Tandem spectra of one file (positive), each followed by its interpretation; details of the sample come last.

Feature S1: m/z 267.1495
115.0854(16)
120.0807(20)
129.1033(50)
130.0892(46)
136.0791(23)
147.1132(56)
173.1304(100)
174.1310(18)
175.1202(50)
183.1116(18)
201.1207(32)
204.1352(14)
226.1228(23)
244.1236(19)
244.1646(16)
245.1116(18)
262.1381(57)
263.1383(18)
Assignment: Low-mass fragments fit 120.0807 C8H10N+, 115.0854 C5H11N2O+. Commonly read as 120.0807 (phenylalanine immonium), though other structures fit. Formula: undetermined. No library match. Eluted at 3.4 min.

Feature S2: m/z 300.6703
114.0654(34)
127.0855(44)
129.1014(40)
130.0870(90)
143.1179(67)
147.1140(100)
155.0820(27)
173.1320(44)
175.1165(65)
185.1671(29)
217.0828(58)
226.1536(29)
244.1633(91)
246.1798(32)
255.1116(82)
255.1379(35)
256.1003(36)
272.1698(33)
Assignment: Formula: undetermined. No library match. Eluted at 3.4 min.

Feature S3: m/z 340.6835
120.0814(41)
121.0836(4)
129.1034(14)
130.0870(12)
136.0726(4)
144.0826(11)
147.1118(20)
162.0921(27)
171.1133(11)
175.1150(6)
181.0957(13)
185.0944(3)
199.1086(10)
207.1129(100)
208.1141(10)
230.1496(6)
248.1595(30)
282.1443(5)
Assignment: Low-mass fragments fit 130.0870 C6H12NO2+, 120.0814 C8H10N+. Commonly read as 120.0814 (phenylalanine immonium), though other structures fit. Formula: undetermined. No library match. Eluted at 3.5 min.

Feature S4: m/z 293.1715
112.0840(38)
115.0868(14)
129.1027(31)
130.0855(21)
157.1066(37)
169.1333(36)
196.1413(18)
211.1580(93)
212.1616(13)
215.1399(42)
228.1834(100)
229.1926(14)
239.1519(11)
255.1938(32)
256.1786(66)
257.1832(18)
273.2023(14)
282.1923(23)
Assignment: Low-mass fragments fit 129.1027 C6H13N2O+, 115.0868 C5H11N2O+. Formula: undetermined. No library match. Eluted at 3.5 min.

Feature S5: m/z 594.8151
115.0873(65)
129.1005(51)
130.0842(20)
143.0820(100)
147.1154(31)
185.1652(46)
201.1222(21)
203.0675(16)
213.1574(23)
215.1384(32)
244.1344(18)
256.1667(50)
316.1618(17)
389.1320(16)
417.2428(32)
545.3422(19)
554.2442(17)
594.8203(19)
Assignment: Low-mass fragments fit 115.0873 C5H11N2O+. Formula: undetermined. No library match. Eluted at 3.6 min.

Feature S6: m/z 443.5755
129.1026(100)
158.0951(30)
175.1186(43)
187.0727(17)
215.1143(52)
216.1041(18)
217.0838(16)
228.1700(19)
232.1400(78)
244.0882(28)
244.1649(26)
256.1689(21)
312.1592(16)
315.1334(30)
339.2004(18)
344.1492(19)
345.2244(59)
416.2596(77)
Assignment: Low-mass fragments fit 129.1026 C6H13N2O+. Formula: undetermined. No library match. Eluted at 3.7 min.

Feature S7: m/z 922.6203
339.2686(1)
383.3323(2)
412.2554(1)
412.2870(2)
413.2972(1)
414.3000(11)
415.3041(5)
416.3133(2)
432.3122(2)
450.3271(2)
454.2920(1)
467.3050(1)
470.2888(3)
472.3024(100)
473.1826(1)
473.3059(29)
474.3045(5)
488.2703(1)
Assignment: Tentative composition C52H86N2NaO10+. What was isolated is the M+1 isotope of that ion. Eluted at 5.3 min.

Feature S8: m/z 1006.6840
104.1074(23) "C5H14NO+"
184.0735(21) "C9H12O4+•"
414.3019(11) "C26H40NO3+"
431.2136(17)
441.2980(21) "C28H41O4+"
459.3096(20) "C28H43O5+"
460.3170(6)
463.2907(6) "C23H43O9+"
468.3065(100) "C26H44O7+•"
469.3080(25)
470.2898(6) "C28H40NO5+"
488.2968(24)
489.2983(12)
490.2904(93) "C28H42O7+•"
491.2949(23)
492.3037(33) "C35H40O2+•"
493.3126(6) "C28H45O7+"
573.2852(5)
Assignment: Likely formula C28H46O7 ([2M+NH4]+, ion C56H96NO14+). Likely class: Steroids and steroid derivatives. Another ion of the same compound would help confirm this. Eluted at 5.4 min.

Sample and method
Source given for the study: animalia
MS platform: maXis
Preparation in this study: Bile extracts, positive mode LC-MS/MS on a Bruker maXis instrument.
Material: bile
Method: positive mode LC-MS/MS, maXis
Project: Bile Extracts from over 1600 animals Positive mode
